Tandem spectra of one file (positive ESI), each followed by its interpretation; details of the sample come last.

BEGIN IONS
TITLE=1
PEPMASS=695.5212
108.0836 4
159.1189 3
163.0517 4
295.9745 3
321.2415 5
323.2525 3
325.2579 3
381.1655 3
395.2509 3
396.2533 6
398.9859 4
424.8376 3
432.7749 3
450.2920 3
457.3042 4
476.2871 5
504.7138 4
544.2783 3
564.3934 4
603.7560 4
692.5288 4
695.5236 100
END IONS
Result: Composition C42H72NaO6+; not identified further. Another ion of the same compound would help confirm this. Retention 12.1 min.

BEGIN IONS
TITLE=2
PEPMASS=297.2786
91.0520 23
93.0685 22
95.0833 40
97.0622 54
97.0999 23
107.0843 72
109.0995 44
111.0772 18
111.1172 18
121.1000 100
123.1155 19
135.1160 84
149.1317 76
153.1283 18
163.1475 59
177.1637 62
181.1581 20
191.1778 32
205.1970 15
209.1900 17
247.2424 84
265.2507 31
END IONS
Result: A weak lead: FA 18:1 methyl ester, C19H36O2, [M+H]+. Retention 9.6 min.
Peak assignments: 93.0685 C7H9+ | 97.0999 C7H13+ | 107.0843 C8H11+ | 109.0995 C8H13+ | 111.1172 C8H15+ | 121.1000 C9H13+ | 123.1155 C9H15+ | 135.1160 C10H15+ | 149.1317 C11H17+ | 163.1475 C12H19+ | 181.1581 C12H21O+ | 209.1900 C14H25O+ loss of C5H12O | 247.2424 C18H31+ loss of CH6O2 | 265.2507 C18H33O+ loss of CH4O

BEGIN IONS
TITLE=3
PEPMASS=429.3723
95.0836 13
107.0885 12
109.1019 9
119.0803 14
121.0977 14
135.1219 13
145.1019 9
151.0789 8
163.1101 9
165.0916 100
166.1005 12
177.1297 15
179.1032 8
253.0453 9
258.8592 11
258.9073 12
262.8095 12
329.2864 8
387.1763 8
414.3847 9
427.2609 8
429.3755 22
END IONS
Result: Ion formula probably C29H49O2+. Retention 11.2 min.

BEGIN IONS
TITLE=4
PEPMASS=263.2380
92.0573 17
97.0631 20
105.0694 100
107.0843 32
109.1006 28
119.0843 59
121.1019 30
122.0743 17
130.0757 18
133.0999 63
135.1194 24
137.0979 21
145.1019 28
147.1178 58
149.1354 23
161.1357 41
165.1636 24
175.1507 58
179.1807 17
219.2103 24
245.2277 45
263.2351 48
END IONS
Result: Ion formula probably C18H31O+. Another ion of the same compound would help confirm this. Retention 8.5 min.

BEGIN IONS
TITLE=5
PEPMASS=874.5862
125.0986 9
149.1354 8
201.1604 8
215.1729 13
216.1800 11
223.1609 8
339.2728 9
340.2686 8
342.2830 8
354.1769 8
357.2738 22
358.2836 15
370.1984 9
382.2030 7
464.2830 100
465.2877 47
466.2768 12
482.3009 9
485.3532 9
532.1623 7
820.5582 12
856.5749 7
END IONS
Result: Ion formula probably C50H84NO9S+. The call may need more than this one scan. Retention 9.0 min.
Peak assignments: 339.2728 C21H39OS+ | 342.2830 C20H40NOS+ | 354.1769 C14H28NO9+ | 370.1984 C22H28NO4+ | 820.5582 C50H78NO6S+ loss of 3 H2O | 856.5749 C50H82NO8S+ loss of H2O
Possible structures for C50H83NO9S [M+H]+ (probability): CC(CCC(=O)OC1CCC2(C)C(CCC3C2CC(O)C2(C)C(C(C)CCC(=O)NCCS(=O)(=O)O)CCC32)C1)C1CCC2C3C(O)CC4CC(O)CCC4(C)C3CCC12C (0.13) | CC(CCC(=O)OC1CCC2(C)C(C1)CC(O)C1C2CCC2(C)C(C(C)CCC(=O)NCCS(=O)(=O)O)CCC12)C1CCC2C3C(O)CC4CC(O)CCC4(C)C3CCC12C (0.10) | none of these (0.77)

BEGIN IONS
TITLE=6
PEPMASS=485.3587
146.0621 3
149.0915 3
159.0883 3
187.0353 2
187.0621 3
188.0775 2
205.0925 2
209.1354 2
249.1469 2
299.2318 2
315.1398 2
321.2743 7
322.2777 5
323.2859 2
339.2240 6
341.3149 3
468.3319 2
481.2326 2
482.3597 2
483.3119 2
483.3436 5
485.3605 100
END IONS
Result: Ion formula probably C31H49O4+. A better scan would help confirm this. Retention 8.3 min.

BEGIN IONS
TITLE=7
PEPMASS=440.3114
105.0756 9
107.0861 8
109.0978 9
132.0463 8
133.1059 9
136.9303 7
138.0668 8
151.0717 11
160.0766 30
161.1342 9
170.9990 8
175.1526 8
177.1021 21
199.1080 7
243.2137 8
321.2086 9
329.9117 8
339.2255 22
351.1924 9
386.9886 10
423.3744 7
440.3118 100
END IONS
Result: Ion formula probably C26H43NNaO3+. Another ion of the same compound would help confirm this. Retention 10.3 min.

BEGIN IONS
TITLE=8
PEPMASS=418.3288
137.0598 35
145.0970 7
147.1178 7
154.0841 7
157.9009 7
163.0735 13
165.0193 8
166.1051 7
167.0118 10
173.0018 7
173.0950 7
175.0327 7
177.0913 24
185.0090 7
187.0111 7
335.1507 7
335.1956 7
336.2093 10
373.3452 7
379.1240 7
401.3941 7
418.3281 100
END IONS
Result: Ion formula probably C26H44NO3+. A better scan would help confirm this. Retention 10.3 min.

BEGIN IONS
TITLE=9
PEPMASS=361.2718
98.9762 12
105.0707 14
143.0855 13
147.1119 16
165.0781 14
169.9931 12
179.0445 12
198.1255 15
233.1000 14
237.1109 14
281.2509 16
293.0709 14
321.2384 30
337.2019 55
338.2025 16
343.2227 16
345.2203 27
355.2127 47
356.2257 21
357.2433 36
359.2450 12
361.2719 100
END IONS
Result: Fragments with one fitting formula: 143.0855 C11H11+, 105.0707 C8H9+. No confident formula. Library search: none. Retention 8.6 min.

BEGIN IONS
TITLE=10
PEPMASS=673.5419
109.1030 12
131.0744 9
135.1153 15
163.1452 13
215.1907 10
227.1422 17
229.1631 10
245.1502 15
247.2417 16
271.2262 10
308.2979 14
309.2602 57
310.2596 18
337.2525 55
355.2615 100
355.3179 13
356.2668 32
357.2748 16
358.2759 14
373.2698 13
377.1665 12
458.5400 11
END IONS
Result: C42H73O6+; most likely C42H72O6 as [M+H]+. No structure assigned. Class: Steroids and steroid derivatives. A better scan would help confirm this. Retention 12.0 min.
Peak assignments: 135.1153 C10H15+ | 227.1422 C16H19O+ | 247.2417 C18H31+ | 271.2262 C16H31O3+ | 337.2525 C24H33O+ | 355.2615 C24H35O2+ | 355.3179 C22H43O3+ | 357.2748 C24H37O2+ | 373.2698 C24H37O3+
Possible structures for C42H72O6 [M+H]+ (probability): CCCCCCC(O)CCCCCCCCCCC(=O)OC1CCC2(C)C(CCC3C2CC(=O)C2(C)C(C(C)CCC(=O)O)CCC32)C1 (in silico) (0.08) | CCCCCCCCC=CCCCCCCCC(=O)OC1CCC2(C)C(C1)CC(O)C1C2CC(O)C2(C)C(C(C)CCC(=O)O)CCC12 (0.06) | none of these (0.86)

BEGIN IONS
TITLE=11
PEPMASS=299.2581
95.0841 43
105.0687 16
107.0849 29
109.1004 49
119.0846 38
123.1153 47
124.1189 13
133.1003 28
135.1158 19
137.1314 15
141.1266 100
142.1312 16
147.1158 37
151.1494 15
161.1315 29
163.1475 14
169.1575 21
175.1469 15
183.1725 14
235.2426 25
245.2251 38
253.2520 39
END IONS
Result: Ion formula probably C18H35O3+. Retention 8.4 min.
Peak assignments: 95.0841 C7H11+ | 105.0687 C8H9+ | 107.0849 C8H11+ | 109.1004 C8H13+ | 119.0846 C9H11+ | 123.1153 C9H15+ | 133.1003 C10H13+ | 135.1158 C10H15+ | 137.1314 C10H17+ | 141.1266 C9H17O+ | 147.1158 C11H15+ | 161.1315 C12H17+ | 163.1475 C12H19+ | 169.1575 C11H21O+ | 183.1725 C12H23O+ | 235.2426 C17H31+ loss of CH2O2 + H2O | 245.2251 C18H29+ loss of 3 H2O | 253.2520 C17H33O+ loss of CH2O2

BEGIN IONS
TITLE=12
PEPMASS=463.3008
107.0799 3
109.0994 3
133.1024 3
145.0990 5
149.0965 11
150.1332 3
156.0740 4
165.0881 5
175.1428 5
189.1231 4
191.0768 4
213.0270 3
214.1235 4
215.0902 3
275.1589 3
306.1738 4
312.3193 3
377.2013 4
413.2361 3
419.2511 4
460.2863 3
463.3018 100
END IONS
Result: Fragments with one fitting formula: 149.0965 C10H13O+, 107.0799 C3H11N2O2+. No confident formula. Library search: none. Retention 8.0 min.

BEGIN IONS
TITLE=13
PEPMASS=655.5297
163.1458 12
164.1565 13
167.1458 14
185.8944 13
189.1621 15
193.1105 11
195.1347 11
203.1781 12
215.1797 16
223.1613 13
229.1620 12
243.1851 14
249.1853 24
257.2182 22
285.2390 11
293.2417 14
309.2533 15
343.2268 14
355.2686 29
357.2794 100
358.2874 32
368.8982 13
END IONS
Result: Ion formula probably C42H71O5+. Retention 12.1 min.
Peak assignments: 189.1621 C14H21+ | 203.1781 C15H23+ | 215.1797 C16H23+ | 249.1853 C16H25O2+ | 285.2390 C17H33O3+ | 343.2268 C22H31O3+ | 357.2794 C24H37O2+
Possible structures for C42H70O5 [M+H]+ (probability): CCCCCC=CCC=CCCCCCCCC(=O)OC1CCC2(C)C(CCC3C2CC(O)C2(C)C(C(C)CCC(=O)O)CCC32)C1 (0.20) | none of these (0.80)

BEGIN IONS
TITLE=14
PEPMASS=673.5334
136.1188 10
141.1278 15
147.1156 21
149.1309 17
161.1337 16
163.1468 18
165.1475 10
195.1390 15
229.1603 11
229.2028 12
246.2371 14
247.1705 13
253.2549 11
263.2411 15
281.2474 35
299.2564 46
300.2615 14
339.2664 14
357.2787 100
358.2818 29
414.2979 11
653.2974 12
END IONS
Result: Fragments with one fitting formula: 141.1278 C9H17O+. No confident formula. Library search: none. Retention 12.5 min.

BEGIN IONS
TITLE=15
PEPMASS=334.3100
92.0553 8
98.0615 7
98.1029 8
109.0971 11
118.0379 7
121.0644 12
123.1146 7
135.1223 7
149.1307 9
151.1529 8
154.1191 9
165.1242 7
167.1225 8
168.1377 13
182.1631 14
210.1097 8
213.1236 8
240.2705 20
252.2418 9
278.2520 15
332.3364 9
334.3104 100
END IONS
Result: Ion formula probably C22H40NO+. The call may need more than this one scan. Retention 10.4 min.

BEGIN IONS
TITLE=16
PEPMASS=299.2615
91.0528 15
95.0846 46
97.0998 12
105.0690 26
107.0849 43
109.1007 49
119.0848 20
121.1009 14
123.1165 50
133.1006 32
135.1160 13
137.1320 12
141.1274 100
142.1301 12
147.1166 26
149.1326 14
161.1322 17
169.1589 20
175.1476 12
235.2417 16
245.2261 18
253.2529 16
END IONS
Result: Fragments with one fitting formula: 97.0998 C7H13+. No confident formula. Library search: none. Retention 8.4 min.

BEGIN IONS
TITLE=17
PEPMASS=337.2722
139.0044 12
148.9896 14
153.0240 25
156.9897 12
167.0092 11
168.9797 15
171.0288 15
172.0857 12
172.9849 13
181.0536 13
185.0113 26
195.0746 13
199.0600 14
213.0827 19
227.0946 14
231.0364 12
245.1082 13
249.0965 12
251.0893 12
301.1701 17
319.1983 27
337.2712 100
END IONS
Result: Composition C19H38NaO3+; not identified further. Another ion of the same compound would help confirm this. Much of the strong signal is not assigned to this ion. Retention 9.6 min.

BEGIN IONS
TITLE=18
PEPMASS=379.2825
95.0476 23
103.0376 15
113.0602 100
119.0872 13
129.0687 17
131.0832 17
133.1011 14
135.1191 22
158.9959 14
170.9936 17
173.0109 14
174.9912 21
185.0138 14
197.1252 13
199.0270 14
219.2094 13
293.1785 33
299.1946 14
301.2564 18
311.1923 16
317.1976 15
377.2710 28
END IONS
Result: Ion formula probably C23H39O4+. Much of the strong signal is not assigned to this ion. Retention 9.3 min.

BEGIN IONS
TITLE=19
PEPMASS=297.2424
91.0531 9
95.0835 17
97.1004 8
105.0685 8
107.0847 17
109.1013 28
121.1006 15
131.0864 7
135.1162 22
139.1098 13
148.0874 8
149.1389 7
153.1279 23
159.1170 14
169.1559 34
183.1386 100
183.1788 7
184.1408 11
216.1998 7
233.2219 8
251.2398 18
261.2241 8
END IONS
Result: C18H33O3+; most likely C18H32O3 as [M+H]+. No structure assigned. Retention 8.0 min.
Peak assignments: 91.0531 C7H7+ | 97.1004 C7H13+ | 105.0685 C8H9+ | 107.0847 C8H11+ | 109.1013 C8H13+ | 121.1006 C9H13+ | 131.0864 C10H11+ | 135.1162 C10H15+ | 153.1279 C10H17O+ | 159.1170 C12H15+ | 183.1386 C11H19O2+

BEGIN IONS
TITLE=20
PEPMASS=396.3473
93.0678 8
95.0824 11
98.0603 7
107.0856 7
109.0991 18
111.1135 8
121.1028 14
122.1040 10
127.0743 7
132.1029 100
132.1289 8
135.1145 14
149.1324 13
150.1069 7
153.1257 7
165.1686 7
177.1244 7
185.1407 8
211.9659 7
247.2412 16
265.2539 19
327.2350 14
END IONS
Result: Ion formula probably C24H46NO3+. Retention 10.3 min.

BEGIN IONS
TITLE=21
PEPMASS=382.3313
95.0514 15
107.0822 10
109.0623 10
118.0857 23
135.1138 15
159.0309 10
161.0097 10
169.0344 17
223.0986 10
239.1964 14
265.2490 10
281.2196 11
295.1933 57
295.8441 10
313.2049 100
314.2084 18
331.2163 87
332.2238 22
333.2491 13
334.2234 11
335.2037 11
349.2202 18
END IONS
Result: Ion formula probably C23H44NO3+. Much of the strong signal is not assigned to this ion. Retention 9.9 min.

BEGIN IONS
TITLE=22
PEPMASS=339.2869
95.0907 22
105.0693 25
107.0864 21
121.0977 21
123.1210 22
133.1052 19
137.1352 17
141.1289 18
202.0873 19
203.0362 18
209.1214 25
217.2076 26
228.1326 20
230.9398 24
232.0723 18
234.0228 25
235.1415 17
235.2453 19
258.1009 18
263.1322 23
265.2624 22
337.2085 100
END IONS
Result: Fragments with one fitting formula: 107.0864 C8H11+, 105.0693 C8H9+. No confident formula. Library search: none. Retention 8.6 min.

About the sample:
Organism or sample type: Homo sapiens
MS platform: maXis
Method: organic extract, maXis
Material: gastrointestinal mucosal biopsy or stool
Dataset: Human dataset
Tags: Human, Gastrointestinal tract
Repository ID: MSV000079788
